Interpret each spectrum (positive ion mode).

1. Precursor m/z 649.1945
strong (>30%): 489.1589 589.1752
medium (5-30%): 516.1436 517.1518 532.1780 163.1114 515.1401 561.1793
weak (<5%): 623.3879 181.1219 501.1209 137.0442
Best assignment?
Mass differences fit C5H8O4 to 517.1518. Ranked ion formulas (unconfirmed): C25H38NaO18+ 0.78. If right, neutral C25H38O18, [M+Na]+. Assuming C25H38NaO18+: fragment formulas: 589.1752 C25H33O16+, 517.1518 C20H30NaO14+, 515.1401 C22H27O14+, 489.1589 C21H29O13+, 163.1114 C11H15O+. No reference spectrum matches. Retention time: 15.5 min.

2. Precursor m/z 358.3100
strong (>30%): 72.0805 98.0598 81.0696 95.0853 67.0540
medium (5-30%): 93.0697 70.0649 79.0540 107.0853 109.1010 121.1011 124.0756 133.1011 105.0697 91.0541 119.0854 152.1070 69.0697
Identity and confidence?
Likely the lipid FA 20:4 amide of pyrrolidine (C24H39NO, [M+H]+). Confidence 0.78. Retention time: 15.5 min.
Peak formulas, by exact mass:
  m/z 152.1070 C9H14NO+
  m/z 133.1011 C10H13+
  m/z 124.0756 C7H10NO+
  m/z 121.1011 C9H13+
  m/z 119.0854 C9H11+
  m/z 109.1010 C8H13+
  m/z 107.0853 C8H11+
  m/z 105.0697 C8H9+
  m/z 98.0598 C5H8NO+
  m/z 95.0853 C7H11+
  m/z 93.0697 C7H9+
  m/z 91.0541 C7H7+
  m/z 81.0696 C6H9+
  m/z 79.0540 C6H7+
  m/z 72.0805 C4H10N+
  m/z 70.0649 C4H8N+
  m/z 69.0697 C5H9+
  m/z 67.0540 C5H7+

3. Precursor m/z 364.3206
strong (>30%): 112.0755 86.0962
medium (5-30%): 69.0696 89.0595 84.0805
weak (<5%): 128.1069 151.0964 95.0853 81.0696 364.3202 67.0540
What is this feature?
A weak lead: FA 18:2;O amide of piperidine, C23H41NO2, [M+H]+. Confidence 0.60. Retention time: 15.5 min.
Peak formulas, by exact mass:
  m/z 364.3202 C23H42NO2+ precursor
  m/z 112.0755 C6H10NO+
  m/z 86.0962 C5H12N+
  m/z 84.0805 C5H10N+
  m/z 69.0696 C5H9+

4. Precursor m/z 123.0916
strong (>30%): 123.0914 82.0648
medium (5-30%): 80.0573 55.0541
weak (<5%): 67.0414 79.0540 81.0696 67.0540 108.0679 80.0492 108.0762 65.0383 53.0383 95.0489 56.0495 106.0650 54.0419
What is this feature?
Ranked ion formulas (unconfirmed): C7H11N2+ 0.88. If right, neutral C7H10N2, [M+H]+. Assuming C7H11N2+: main product ions: 82.0648 C5H8N+, 81.0696 C6H9+, 80.0492 C5H6N+, 79.0540 C6H7+, 67.0540 C5H7+, 65.0383 C5H5+, 55.0541 C4H7+, 53.0383 C4H5+. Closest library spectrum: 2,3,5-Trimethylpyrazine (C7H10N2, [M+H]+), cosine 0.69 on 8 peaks; too weak to name it. Retention time: 15.6 min.

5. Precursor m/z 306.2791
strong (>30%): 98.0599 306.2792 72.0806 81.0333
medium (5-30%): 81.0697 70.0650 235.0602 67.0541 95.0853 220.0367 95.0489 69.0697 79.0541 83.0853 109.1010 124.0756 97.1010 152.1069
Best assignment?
A weak lead: FA 16:2 amide of pyrrolidine, C20H35NO, [M+H]+. Confidence 0.60. Retention time: 15.5 min.
Peak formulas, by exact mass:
  m/z 306.2792 C20H36NO+ precursor
  m/z 152.1069 C9H14NO+
  m/z 124.0756 C7H10NO+
  m/z 109.1010 C8H13+
  m/z 98.0599 C5H8NO+
  m/z 97.1010 C7H13+
  m/z 95.0853 C7H11+
  m/z 95.0489 C6H7O+
  m/z 83.0853 C6H11+
  m/z 81.0697 C6H9+
  m/z 81.0333 C5H5O+
  m/z 79.0541 C6H7+
  m/z 72.0806 C4H10N+
  m/z 70.0650 C4H8N+
  m/z 69.0697 C5H9+
  m/z 67.0541 C5H7+

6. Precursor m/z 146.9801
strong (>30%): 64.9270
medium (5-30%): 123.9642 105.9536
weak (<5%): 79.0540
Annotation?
Reads as inorganic or metal-containing ion. This scan alone may not settle the call. Confidence 0.78. Retention time: 15.6 min.

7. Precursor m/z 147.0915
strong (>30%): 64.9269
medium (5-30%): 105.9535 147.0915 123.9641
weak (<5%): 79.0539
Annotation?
Tentative composition C9H11N2+. This spectrum alone may not be enough to confirm it. Some main peaks are unassigned, so the spectrum may be mixed. Retention time: 15.6 min.

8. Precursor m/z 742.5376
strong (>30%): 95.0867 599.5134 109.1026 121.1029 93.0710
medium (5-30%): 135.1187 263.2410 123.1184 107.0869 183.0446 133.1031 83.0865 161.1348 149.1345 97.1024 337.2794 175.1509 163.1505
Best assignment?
Ion formula C41H77NO8P+; adduct and structure open. Retention time: 15.6 min.

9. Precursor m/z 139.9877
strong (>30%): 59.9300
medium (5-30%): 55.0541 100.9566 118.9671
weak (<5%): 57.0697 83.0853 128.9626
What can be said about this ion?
Reads as inorganic or metal-containing ion. This scan alone may not settle the call. Confidence 0.76. Retention time: 15.6 min.

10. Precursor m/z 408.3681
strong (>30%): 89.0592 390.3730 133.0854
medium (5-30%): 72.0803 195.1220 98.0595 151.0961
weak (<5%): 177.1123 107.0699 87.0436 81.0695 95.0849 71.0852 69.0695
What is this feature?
Tentatively 2-[2-[2-(2-tetradecoxyethoxy)ethoxy]ethoxy]ethanol, CCCCCCCCCCCCCCOCCOCCOCCOCCO or a related isomer (C22H46O5, [M+NH4]+). Class: Organooxygen compounds. Confidence 0.61. Retention time: 15.7 min.
Peak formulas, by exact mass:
  m/z 195.1220 C8H19O5+
  m/z 151.0961 C6H15O4+
Possible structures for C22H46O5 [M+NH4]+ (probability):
  61% 2-[2-[2-(2-tetradecoxyethoxy)ethoxy]ethoxy]ethanol, CCCCCCCCCCCCCCOCCOCCOCCOCCO
  39% not listed

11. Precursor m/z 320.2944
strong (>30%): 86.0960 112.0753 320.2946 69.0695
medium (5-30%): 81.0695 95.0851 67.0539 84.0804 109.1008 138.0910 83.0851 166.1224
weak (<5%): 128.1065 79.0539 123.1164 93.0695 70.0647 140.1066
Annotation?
A weak lead: FA 16:2 amide of piperidine, C21H37NO, [M+H]+. Confidence 0.66. Retention time: 15.6 min.
Peak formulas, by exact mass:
  m/z 320.2946 C21H38NO+ precursor
  m/z 166.1224 C10H16NO+
  m/z 138.0910 C8H12NO+
  m/z 128.1065 C7H14NO+
  m/z 112.0753 C6H10NO+
  m/z 109.1008 C8H13+
  m/z 95.0851 C7H11+
  m/z 86.0960 C5H12N+
  m/z 84.0804 C5H10N+
  m/z 83.0851 C6H11+
  m/z 81.0695 C6H9+
  m/z 69.0695 C5H9+
  m/z 67.0539 C5H7+

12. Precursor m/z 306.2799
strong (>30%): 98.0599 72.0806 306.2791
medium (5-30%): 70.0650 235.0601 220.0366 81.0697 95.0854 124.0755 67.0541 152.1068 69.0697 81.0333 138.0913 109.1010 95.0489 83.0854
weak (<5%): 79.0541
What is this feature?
A weak lead: FA 16:2 amide of pyrrolidine, C20H35NO, [M+H]+. Confidence 0.61. Retention time: 15.7 min.
Peak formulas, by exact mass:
  m/z 306.2791 C20H36NO+ precursor
  m/z 152.1068 C9H14NO+
  m/z 138.0913 C8H12NO+
  m/z 124.0755 C7H10NO+
  m/z 109.1010 C8H13+
  m/z 98.0599 C5H8NO+
  m/z 95.0854 C7H11+
  m/z 95.0489 C6H7O+
  m/z 83.0854 C6H11+
  m/z 81.0697 C6H9+
  m/z 81.0333 C5H5O+
  m/z 79.0541 C6H7+
  m/z 72.0806 C4H10N+
  m/z 70.0650 C4H8N+
  m/z 69.0697 C5H9+
  m/z 67.0541 C5H7+

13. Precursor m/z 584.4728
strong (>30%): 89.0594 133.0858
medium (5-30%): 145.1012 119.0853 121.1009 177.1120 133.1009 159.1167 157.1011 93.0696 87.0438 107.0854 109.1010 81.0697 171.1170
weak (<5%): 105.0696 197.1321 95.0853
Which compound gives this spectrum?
C30H66NO9+; most likely C30H62O9 as [M+NH4]+. No structure assigned. Class: Organooxygen compounds. This scan alone may not settle the call. Confidence 0.92. Retention time: 15.5 min.
Peak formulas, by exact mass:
  m/z 197.1321 C15H17+
  m/z 177.1120 C8H17O4+
  m/z 171.1170 C13H15+
  m/z 159.1167 C12H15+
  m/z 157.1011 C12H13+
  m/z 145.1012 C11H13+
  m/z 133.1009 C10H13+
  m/z 133.0858 C6H13O3+
  m/z 121.1009 C9H13+
  m/z 119.0853 C9H11+
  m/z 109.1010 C8H13+
  m/z 107.0854 C8H11+
  m/z 105.0696 C8H9+
  m/z 95.0853 C7H11+
  m/z 93.0696 C7H9+
  m/z 89.0594 C4H9O2+
  m/z 87.0438 C4H7O2+
  m/z 81.0697 C6H9+
Possible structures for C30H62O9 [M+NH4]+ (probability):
  41% CCCCCCCCCCCCCCOCCOCCOCCOCCOCCOCCOCCOCCO
  59% not listed

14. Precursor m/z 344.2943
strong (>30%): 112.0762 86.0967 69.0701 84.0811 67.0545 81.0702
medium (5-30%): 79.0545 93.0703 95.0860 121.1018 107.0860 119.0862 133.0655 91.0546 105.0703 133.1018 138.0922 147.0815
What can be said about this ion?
A weak lead: FA 18:4 amide of piperidine, C23H37NO, [M+H]+. Confidence 0.56. Retention time: 15.6 min.
Peak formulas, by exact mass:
  m/z 133.1018 C10H13+
  m/z 133.0655 C9H9O+
  m/z 121.1018 C9H13+
  m/z 119.0862 C9H11+
  m/z 112.0762 C6H10NO+
  m/z 107.0860 C8H11+
  m/z 105.0703 C8H9+
  m/z 95.0860 C7H11+
  m/z 93.0703 C7H9+
  m/z 91.0546 C7H7+
  m/z 86.0967 C5H12N+
  m/z 84.0811 C5H10N+
  m/z 81.0702 C6H9+
  m/z 79.0545 C6H7+
  m/z 69.0701 C5H9+
  m/z 67.0545 C5H7+

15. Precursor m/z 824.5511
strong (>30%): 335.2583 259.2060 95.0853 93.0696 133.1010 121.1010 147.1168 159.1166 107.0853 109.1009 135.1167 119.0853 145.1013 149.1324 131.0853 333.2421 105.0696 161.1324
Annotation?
Low-mass fragments fit 161.1324 C12H17+, 159.1166 C12H15+, 149.1324 C11H17+, 147.1168 C11H15+, 145.1013 C11H13+, 135.1167 C10H15+, 133.1010 C10H13+, 131.0853 C10H11+, 121.1010 C9H13+, 119.0853 C9H11+, 109.1009 C8H13+, 107.0853 C8H11+, 105.0696 C8H9+, 95.0853 C7H11+, 93.0696 C7H9+. No confident formula. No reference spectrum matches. Retention time: 15.7 min.

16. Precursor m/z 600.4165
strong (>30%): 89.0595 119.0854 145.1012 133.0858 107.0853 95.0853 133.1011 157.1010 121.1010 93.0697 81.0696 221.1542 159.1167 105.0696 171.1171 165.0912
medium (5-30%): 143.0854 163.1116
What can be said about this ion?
Low-mass fragments fit 171.1171 C13H15+, 165.0912 C10H13O2+, 163.1116 C11H15O+, 159.1167 C12H15+, 157.1010 C12H13+, 145.1012 C11H13+, 143.0854 C11H11+, 133.1011 C10H13+, 133.0858 C6H13O3+, 121.1010 C9H13+, 119.0854 C9H11+, 107.0853 C8H11+, 105.0696 C8H9+, 95.0853 C7H11+, 93.0697 C7H9+, 89.0595 C4H9O2+, 81.0696 C6H9+. No confident formula. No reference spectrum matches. Retention time: 15.7 min.

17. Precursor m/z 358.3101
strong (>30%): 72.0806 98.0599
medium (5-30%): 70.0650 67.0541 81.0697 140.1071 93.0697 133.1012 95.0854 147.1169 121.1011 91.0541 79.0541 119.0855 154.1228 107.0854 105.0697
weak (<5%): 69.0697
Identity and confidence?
Likely the lipid FA 20:4 amide of pyrrolidine (C24H39NO, [M+H]+). Confidence 0.78. Retention time: 15.6 min.
Peak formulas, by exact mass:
  m/z 154.1228 C9H16NO+
  m/z 147.1169 C11H15+
  m/z 140.1071 C8H14NO+
  m/z 133.1012 C10H13+
  m/z 121.1011 C9H13+
  m/z 119.0855 C9H11+
  m/z 107.0854 C8H11+
  m/z 105.0697 C8H9+
  m/z 98.0599 C5H8NO+
  m/z 95.0854 C7H11+
  m/z 93.0697 C7H9+
  m/z 91.0541 C7H7+
  m/z 81.0697 C6H9+
  m/z 79.0541 C6H7+
  m/z 72.0806 C4H10N+
  m/z 70.0650 C4H8N+
  m/z 69.0697 C5H9+
  m/z 67.0541 C5H7+

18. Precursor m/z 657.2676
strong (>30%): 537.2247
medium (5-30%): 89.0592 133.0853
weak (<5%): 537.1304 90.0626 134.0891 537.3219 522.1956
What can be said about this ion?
Low-mass fragments fit 133.0853 C6H13O3+, 89.0592 C4H9O2+. Ranked ion formulas (unconfirmed): C38H41O10+ 0.09. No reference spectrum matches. Retention time: 15.6 min.

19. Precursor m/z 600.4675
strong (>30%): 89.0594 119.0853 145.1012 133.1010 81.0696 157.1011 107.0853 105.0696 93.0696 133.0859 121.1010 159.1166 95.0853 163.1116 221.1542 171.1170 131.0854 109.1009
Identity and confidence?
[M+NH4]+ of C30H62O10: Polidocanol, CCCCCCCCCCCCOCCOCCOCCOCCOCCOCCOCCOCCOCCO, or an isomer much like it. Class: Organooxygen compounds. This scan alone may not settle the call. Confidence 0.93. Retention time: 15.7 min.
Peak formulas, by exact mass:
  m/z 171.1170 C13H15+
  m/z 163.1116 C11H15O+
  m/z 159.1166 C12H15+
  m/z 157.1011 C12H13+
  m/z 145.1012 C11H13+
  m/z 133.1010 C10H13+
  m/z 133.0859 C6H13O3+
  m/z 131.0854 C10H11+
  m/z 121.1010 C9H13+
  m/z 119.0853 C9H11+
  m/z 109.1009 C8H13+
  m/z 107.0853 C8H11+
  m/z 105.0696 C8H9+
  m/z 95.0853 C7H11+
  m/z 93.0696 C7H9+
  m/z 89.0594 C4H9O2+
  m/z 81.0696 C6H9+
Possible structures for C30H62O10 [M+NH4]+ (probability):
  38% Polidocanol, CCCCCCCCCCCCOCCOCCOCCOCCOCCOCCOCCOCCOCCO
  62% not listed

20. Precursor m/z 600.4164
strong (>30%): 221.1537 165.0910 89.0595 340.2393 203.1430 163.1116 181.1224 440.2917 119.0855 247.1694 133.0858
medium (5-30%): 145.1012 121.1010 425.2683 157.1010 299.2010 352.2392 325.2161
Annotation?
Low-mass fragments fit 165.0910 C10H13O2+, 163.1116 C11H15O+, 157.1010 C12H13+, 145.1012 C11H13+, 133.0858 C6H13O3+, 121.1010 C9H13+, 119.0855 C9H11+, 89.0595 C4H9O2+. No confident formula. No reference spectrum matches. Retention time: 15.6 min.

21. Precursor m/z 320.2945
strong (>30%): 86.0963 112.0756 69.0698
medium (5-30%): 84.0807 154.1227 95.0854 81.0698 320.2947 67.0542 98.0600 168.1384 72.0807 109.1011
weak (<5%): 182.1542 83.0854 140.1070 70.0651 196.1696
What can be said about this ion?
A weak lead: FA 16:2 amide of piperidine, C21H37NO, [M+H]+. Confidence 0.65. Retention time: 15.5 min.
Peak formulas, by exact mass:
  m/z 320.2947 C21H38NO+ precursor
  m/z 168.1384 C10H18NO+
  m/z 154.1227 C9H16NO+
  m/z 112.0756 C6H10NO+
  m/z 109.1011 C8H13+
  m/z 98.0600 C5H8NO+
  m/z 95.0854 C7H11+
  m/z 86.0963 C5H12N+
  m/z 84.0807 C5H10N+
  m/z 81.0698 C6H9+
  m/z 72.0807 C4H10N+
  m/z 69.0698 C5H9+
  m/z 67.0542 C5H7+

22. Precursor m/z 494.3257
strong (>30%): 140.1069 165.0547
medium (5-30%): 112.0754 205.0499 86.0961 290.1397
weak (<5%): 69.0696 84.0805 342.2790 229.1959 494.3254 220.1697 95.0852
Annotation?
Ranked ion formulas (unconfirmed): C31H44NO4+ 0.67. Assuming C31H44NO4+: fragment formulas: 342.2790 C23H36NO+, 205.0499 C11H9O4+, 165.0547 C9H9O3+, 140.1069 C8H14NO+, 112.0754 C6H10NO+, 86.0961 C5H12N+, 84.0805 C5H10N+, 69.0696 C5H9+. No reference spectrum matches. Retention time: 15.5 min.

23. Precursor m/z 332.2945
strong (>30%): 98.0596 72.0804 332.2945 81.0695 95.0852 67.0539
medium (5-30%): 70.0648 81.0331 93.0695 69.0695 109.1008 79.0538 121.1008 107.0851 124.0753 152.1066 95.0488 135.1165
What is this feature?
A weak lead: FA 18:3 amide of pyrrolidine, C22H37NO, [M+H]+. Confidence 0.67. Retention time: 15.6 min.
Peak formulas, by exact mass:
  m/z 332.2945 C22H38NO+ precursor
  m/z 152.1066 C9H14NO+
  m/z 135.1165 C10H15+
  m/z 124.0753 C7H10NO+
  m/z 121.1008 C9H13+
  m/z 109.1008 C8H13+
  m/z 107.0851 C8H11+
  m/z 98.0596 C5H8NO+
  m/z 95.0852 C7H11+
  m/z 95.0488 C6H7O+
  m/z 93.0695 C7H9+
  m/z 81.0695 C6H9+
  m/z 81.0331 C5H5O+
  m/z 79.0538 C6H7+
  m/z 72.0804 C4H10N+
  m/z 70.0648 C4H8N+
  m/z 69.0695 C5H9+
  m/z 67.0539 C5H7+

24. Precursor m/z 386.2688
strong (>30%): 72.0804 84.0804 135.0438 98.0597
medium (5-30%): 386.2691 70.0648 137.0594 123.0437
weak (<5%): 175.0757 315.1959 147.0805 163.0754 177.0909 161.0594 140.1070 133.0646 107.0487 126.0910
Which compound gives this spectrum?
Tentatively O=C(CCCCCCCCCCC=Cc1ccc2c(c1)OCO2)N1CCCC1 or a related isomer (C24H35NO3, [M+H]+). Class: Benzodioxoles. Confidence 0.52. Retention time: 15.5 min.
Peak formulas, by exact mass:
  m/z 386.2691 C24H36NO3+ precursor
  m/z 315.1959 C20H27O3+ (C4H9N lost)
  m/z 175.0757 C11H11O2+
  m/z 137.0594 C8H9O2+
  m/z 135.0438 C8H7O2+
  m/z 123.0437 C7H7O2+
  m/z 98.0597 C5H8NO+
  m/z 84.0804 C5H10N+
  m/z 72.0804 C4H10N+
  m/z 70.0648 C4H8N+
Possible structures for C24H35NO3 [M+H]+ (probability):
  32% O=C(CCCCCCCCCCC=Cc1ccc2c(c1)OCO2)N1CCCC1
  68% not listed

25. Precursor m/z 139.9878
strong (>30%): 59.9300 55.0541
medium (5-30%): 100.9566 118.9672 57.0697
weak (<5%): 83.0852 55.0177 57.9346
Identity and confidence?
Reads as inorganic or metal-containing ion. This scan alone may not settle the call. Confidence 0.78. Retention time: 15.7 min.

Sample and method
Source: Piper
MS platform: Orbitrap ID-X
Preparation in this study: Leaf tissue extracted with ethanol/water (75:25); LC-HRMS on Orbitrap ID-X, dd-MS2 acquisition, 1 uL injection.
Material: leaf
Extract: ethanol/water 75:25
Method: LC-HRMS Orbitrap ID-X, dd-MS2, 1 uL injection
Title: Piper Plants LC-HRMS Screening
Repository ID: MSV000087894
